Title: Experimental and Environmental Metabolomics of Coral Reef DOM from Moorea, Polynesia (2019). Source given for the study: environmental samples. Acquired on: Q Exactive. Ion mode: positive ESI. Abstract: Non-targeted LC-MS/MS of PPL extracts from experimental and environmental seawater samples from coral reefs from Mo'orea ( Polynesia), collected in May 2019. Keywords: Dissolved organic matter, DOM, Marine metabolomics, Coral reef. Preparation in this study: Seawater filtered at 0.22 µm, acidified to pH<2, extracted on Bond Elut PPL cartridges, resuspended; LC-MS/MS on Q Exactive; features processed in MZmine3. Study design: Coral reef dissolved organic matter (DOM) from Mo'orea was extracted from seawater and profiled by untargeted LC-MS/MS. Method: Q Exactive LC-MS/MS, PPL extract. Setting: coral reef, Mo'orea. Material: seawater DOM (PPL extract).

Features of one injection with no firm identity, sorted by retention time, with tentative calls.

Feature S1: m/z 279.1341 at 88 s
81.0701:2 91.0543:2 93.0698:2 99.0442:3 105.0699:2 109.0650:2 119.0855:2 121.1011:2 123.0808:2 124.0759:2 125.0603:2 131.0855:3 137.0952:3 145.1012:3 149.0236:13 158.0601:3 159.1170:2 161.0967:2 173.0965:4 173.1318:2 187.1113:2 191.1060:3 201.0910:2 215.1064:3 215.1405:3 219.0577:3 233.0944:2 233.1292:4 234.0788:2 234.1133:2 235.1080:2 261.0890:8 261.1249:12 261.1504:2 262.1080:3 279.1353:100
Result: Tentative composition C14H19N2O4+.
Peak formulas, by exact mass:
- 279.1353 precursor
- 262.1080 C14H16NO4+
- 235.1080 C12H15N2O3+
- 234.1133 C13H16NO3+
- 233.1292 C13H17N2O2+
- 201.0910 C13H13O2+
- 191.1060 C12H15O2+
- 187.1113 C13H15O+
- 173.1318 C13H17+
- 173.0965 C12H13O+
- 161.0967 C11H13O+
- 159.1170 C12H15+
- 158.0601 C10H8NO+
- 149.0236 C8H5O3+
- 145.1012 C11H13+
- 137.0952 C9H13O+
- 131.0855 C10H11+
- 125.0603 C7H9O2+
- 124.0759 C7H10NO+
- 123.0808 C8H11O+
- 121.1011 C9H13+
- 119.0855 C9H11+
- 109.0650 C7H9O+
- 105.0699 C8H9+
- 99.0442 C5H7O2+
- 93.0698 C7H9+
- 91.0543 C7H7+
- 81.0701 C6H9+

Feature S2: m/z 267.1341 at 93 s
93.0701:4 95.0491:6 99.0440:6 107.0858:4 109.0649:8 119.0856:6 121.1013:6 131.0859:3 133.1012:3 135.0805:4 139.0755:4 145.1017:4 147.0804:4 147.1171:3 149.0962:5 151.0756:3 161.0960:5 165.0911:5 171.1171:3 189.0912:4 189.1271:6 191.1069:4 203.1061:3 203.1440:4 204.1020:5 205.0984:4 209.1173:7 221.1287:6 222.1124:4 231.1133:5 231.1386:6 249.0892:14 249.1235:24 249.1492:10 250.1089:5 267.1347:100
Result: Tentative composition C13H19N2O4+.
Peak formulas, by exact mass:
- 267.1347 precursor
- 249.1235 C13H17N2O3+
- 231.1133 C13H15N2O2+
- 222.1124 C12H16NO3+
- 221.1287 C12H17N2O2+
- 209.1173 C12H17O3+
- 204.1020 C12H14NO2+
- 191.1069 C12H15O2+
- 189.0912 C12H13O2+
- 165.0911 C10H13O2+
- 161.0960 C11H13O+
- 151.0756 C9H11O2+
- 149.0962 C10H13O+
- 147.1171 C11H15+
- 147.0804 C10H11O+
- 145.1017 C11H13+
- 139.0755 C8H11O2+
- 135.0805 C9H11O+
- 133.1012 C10H13+
- 131.0859 C10H11+
- 121.1013 C9H13+
- 119.0856 C9H11+
- 109.0649 C7H9O+
- 107.0858 C8H11+
- 99.0440 C5H7O2+
- 95.0491 C6H7O+
- 93.0701 C7H9+

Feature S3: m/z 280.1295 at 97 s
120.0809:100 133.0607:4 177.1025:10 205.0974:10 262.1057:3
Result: Likely Phe-Gly-Gly, NC(Cc1ccccc1)C(=O)NCC(=O)NCC(=O)O or a close isomer (C13H17N3O4, [M+H]+). Class: Polypeptides.
Peak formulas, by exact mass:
- 205.0974 C11H13N2O2+
- 177.1025 C10H13N2O+
- 120.0809 C8H10N+
Ranked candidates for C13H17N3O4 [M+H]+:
- Phe-Gly-Gly, NC(Cc1ccccc1)C(=O)NCC(=O)NCC(=O)O (74%)
- something else (26%)

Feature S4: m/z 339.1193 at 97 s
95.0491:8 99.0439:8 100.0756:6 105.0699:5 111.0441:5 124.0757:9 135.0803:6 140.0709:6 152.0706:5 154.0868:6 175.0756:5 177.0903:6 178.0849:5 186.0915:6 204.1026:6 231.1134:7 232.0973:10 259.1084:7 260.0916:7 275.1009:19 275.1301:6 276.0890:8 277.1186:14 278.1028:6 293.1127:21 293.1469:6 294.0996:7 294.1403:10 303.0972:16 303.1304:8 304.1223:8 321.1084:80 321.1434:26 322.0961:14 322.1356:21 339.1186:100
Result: C15H19N2O7+; most likely C15H18N2O7 as [M+H]+. No structure assigned.
Peak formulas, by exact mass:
- 339.1186 precursor
- 321.1084 C15H17N2O6+
- 303.0972 C15H15N2O5+
- 293.1127 C14H17N2O5+
- 278.1028 C14H16NO5+
- 277.1186 C14H17N2O4+
- 275.1009 C11H17NO7+•
- 260.0916 C14H14NO4+
- 259.1084 C14H15N2O3+
- 232.0973 C13H14NO3+
- 231.1134 C13H15N2O2+
- 204.1026 C12H14NO2+
- 186.0915 C12H12NO+
- 177.0903 C11H13O2+
- 175.0756 C11H11O2+
- 154.0868 C8H12NO2+
- 152.0706 C8H10NO2+
- 140.0709 C7H10NO2+
- 135.0803 C9H11O+
- 124.0757 C7H10NO+
- 111.0441 C6H7O2+
- 105.0699 C8H9+
- 100.0756 C5H10NO+
- 99.0439 C5H7O2+
- 95.0491 C6H7O+

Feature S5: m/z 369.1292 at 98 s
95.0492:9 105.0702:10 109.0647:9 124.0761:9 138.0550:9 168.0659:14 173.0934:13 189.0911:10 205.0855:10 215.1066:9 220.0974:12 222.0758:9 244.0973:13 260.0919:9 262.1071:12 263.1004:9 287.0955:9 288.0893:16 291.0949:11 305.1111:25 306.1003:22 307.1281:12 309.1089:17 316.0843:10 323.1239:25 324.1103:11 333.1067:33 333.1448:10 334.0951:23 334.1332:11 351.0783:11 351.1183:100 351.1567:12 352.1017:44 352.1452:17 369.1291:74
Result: Tentative composition C16H21N2O8+. A better scan would help confirm this.
Peak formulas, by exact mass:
- 369.1291 precursor
- 352.1017 C16H18NO8+
- 351.1183 C16H19N2O7+
- 323.1239 C15H19N2O6+
- 309.1089 C14H17N2O6+
- 307.1281 C15H19N2O5+
- 305.1111 C12H19NO8+•
- 291.0949 C11H17NO8+•
- 262.1071 C14H16NO4+
- 260.0919 C14H14NO4+
- 244.0973 C14H14NO3+
- 222.0758 C11H12NO4+
- 220.0974 C12H14NO3+
- 215.1066 C14H15O2+
- 205.0855 C12H13O3+
- 189.0911 C12H13O2+
- 168.0659 C8H10NO3+
- 138.0550 C7H8NO2+
- 124.0761 C7H10NO+
- 109.0647 C7H9O+
- 105.0702 C8H9+
- 95.0492 C6H7O+

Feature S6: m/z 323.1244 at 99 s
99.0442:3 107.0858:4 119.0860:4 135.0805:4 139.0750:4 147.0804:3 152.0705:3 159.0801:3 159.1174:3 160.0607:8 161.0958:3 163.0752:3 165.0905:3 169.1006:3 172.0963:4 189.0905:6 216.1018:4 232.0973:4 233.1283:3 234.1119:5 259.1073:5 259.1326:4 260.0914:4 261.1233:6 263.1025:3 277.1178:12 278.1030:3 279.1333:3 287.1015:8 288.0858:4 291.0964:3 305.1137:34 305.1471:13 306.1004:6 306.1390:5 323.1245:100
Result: Tentative composition C15H19N2O6+.
Peak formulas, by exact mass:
- 323.1245 precursor
- 305.1137 C15H17N2O5+
- 279.1333 C14H19N2O4+
- 278.1030 C14H16NO5+
- 277.1178 C14H17N2O4+
- 263.1025 C13H15N2O4+
- 261.1233 C14H17N2O3+
- 260.0914 C14H14NO4+
- 259.1073 C14H15N2O3+
- 234.1119 C13H16NO3+
- 233.1283 C13H17N2O2+
- 232.0973 C13H14NO3+
- 216.1018 C13H14NO2+
- 189.0905 C12H13O2+
- 172.0963 C8H14NO3+
- 169.1006 C13H13+
- 165.0905 C10H13O2+
- 163.0752 C10H11O2+
- 161.0958 C11H13O+
- 160.0607 C6H10NO4+
- 159.1174 C12H15+
- 159.0801 C11H11O+
- 152.0705 C8H10NO2+
- 147.0804 C10H11O+
- 139.0750 C8H11O2+
- 135.0805 C9H11O+
- 119.0860 C9H11+
- 107.0858 C8H11+
- 99.0442 C5H7O2+
Ranked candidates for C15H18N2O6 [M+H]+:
- COc1ccc(CCN2C(=O)NC(CC(=O)O)C2=O)cc1OC (13%)
- something else (87%)

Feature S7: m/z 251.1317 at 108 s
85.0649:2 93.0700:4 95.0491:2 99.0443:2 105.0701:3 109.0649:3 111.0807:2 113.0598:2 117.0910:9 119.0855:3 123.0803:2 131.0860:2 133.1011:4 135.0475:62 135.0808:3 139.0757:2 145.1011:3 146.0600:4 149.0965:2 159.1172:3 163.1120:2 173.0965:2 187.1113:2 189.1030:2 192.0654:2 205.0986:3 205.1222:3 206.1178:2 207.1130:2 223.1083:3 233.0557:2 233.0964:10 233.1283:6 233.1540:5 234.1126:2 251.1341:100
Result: By mass alone: 159.1172 C12H15+, 145.1011 C11H13+, 133.1011 C10H13+, 117.0910 C6H13O2+, 93.0700 C7H9+.

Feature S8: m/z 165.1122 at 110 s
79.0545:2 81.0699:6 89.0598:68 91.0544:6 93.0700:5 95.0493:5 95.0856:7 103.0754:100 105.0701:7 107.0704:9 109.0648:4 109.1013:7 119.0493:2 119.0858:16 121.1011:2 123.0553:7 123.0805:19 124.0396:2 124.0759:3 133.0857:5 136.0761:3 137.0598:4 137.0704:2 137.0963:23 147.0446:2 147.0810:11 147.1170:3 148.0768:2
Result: By mass alone: 133.0857 C6H13O3+, 107.0704 C4H11O3+, 103.0754 C5H11O2+, 89.0598 C4H9O2+. Possible markers: 89.0598 (polyethylene glycol unit). Candidate ion formulas, none certain: C7H17O4+ (score 0.46, explains 56%).

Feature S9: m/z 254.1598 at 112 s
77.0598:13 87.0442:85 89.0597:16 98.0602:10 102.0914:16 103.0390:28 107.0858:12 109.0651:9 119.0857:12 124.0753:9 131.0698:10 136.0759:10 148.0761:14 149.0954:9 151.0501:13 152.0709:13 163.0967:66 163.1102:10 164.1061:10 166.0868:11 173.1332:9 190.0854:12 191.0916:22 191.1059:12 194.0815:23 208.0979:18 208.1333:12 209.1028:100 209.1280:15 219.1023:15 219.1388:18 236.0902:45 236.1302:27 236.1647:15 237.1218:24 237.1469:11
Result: C10H24NO6+; most likely C10H20O6 as [M+NH4]+. No structure assigned.
Peak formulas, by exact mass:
- 209.1028 C8H17O6+
- 191.0916 C8H15O5+
- 166.0868 C9H12NO2+
- 163.0967 C7H15O4+
- 152.0709 C8H10NO2+
- 131.0698 C6H11O3+
- 119.0857 C9H11+
- 109.0651 C7H9O+
- 107.0858 C8H11+
- 103.0390 C4H7O3+
- 89.0597 C4H9O2+
- 87.0442 C4H7O2+
- 77.0598 C3H9O2+

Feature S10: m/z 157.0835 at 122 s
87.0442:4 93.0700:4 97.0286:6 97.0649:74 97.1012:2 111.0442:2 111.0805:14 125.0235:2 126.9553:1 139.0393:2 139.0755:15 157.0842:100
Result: C6H14NaO3+; most likely C6H14O3 as [M+Na]+. No structure assigned. Another ion of the same compound would help confirm this.
Peak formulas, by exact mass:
- 157.0842 precursor
- 97.0649 C6H9O+
- 87.0442 C4H7O2+

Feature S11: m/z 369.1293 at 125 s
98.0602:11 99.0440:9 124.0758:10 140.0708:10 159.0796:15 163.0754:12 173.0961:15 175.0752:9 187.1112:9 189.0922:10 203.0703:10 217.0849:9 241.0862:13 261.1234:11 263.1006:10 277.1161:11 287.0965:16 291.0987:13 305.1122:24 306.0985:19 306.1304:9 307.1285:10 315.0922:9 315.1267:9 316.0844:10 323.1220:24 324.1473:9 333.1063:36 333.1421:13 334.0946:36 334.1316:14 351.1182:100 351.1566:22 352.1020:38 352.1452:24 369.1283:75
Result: Ion formula C16H21N2O8+; adduct and structure open. A better scan would help confirm this.

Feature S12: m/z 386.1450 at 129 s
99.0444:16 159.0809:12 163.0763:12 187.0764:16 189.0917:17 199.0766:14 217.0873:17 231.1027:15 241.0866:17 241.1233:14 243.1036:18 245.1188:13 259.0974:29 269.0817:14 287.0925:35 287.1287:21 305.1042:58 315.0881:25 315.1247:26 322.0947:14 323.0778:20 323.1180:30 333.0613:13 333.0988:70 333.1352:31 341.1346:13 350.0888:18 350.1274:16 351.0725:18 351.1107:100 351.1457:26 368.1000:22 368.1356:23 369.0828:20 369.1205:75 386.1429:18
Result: Ion formula C17H24NO9+; adduct and structure open. A better scan would help confirm this.

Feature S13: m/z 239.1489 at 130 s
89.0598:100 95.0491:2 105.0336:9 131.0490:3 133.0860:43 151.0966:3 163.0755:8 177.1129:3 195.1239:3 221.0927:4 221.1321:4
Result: Likely pentaethylene glycol, OCCOCCOCCOCCOCCO (C10H22O6, [M+H]+). Class: Organooxygen compounds.
Peak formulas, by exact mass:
- 133.0860 C6H13O3+ (piece *CCOCCOCCO)
- 105.0336 C7H5O+
- 89.0598 C4H9O2+ (piece *CCOCCO)
Ranked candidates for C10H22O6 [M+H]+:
- pentaethylene glycol, OCCOCCOCCOCCOCCO (82%)
- something else (18%)

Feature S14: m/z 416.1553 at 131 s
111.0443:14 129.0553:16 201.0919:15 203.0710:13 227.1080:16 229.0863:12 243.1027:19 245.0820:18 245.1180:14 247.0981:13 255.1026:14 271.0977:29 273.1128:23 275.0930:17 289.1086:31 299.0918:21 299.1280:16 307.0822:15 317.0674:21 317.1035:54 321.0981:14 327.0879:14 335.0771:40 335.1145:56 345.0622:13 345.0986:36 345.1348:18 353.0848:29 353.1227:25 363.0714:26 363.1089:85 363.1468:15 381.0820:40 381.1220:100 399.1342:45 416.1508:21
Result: C18H26NO10+; most likely C18H22O10 as [M+NH4]+. No structure assigned.

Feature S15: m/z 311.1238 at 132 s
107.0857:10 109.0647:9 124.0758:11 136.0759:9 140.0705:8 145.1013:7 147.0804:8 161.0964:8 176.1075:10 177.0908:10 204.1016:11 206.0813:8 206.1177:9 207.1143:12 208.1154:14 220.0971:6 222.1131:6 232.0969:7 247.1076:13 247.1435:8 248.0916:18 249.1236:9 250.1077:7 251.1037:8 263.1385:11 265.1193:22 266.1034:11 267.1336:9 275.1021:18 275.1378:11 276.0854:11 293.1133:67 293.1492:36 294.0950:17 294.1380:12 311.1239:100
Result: Tentatively NC(=O)CCC(NC(Cc1ccc(O)cc1)C(=O)O)C(=O)O or a related isomer (C14H18N2O6, [M+H]+). Class: Carboxylic acids and derivatives.
Peak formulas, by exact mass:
- 311.1239 precursor
- 293.1133 C14H17N2O5+
- 275.1021 C14H15N2O4+
- 267.1336 C13H19N2O4+
- 266.1034 C13H16NO5+
- 265.1193 C13H17N2O4+
- 251.1037 C12H15N2O4+
- 250.1077 C13H16NO4+
- 249.1236 C13H17N2O3+
- 248.0916 C13H14NO4+
- 247.1076 C13H15N2O3+
- 232.0969 C13H14NO3+
- 222.1131 C12H16NO3+
- 220.0971 C12H14NO3+
- 206.1177 C12H16NO2+
- 206.0813 C11H12NO3+
- 204.1016 C12H14NO2+
- 177.0908 C11H13O2+
- 176.1075 C11H14NO+
- 161.0964 C11H13O+
- 147.0804 C10H11O+
- 145.1013 C11H13+
- 140.0705 C7H10NO2+
- 136.0759 C8H10NO+
- 124.0758 C7H10NO+
- 109.0647 C7H9O+
- 107.0857 C8H11+
Ranked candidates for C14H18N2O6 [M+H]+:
- NC(=O)CCC(NC(Cc1ccc(O)cc1)C(=O)O)C(=O)O (17%)
- something else (83%)

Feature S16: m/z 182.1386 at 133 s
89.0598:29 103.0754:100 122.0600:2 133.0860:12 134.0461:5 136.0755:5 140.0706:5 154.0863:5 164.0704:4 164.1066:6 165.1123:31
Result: Likely Triethylene glycol monomethyl ether, COCCOCCOCCO (C7H16O4, [M+NH4]+). Class: Organooxygen compounds.
Peak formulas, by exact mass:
- 165.1123 C7H17O4+
- 133.0860 C6H13O3+
- 103.0754 C5H11O2+ (piece *CCOCCOC)
- 89.0598 C4H9O2+
Ranked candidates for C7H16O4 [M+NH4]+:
- Triethylene glycol monomethyl ether, COCCOCCOCCO (80%)
- something else (20%)
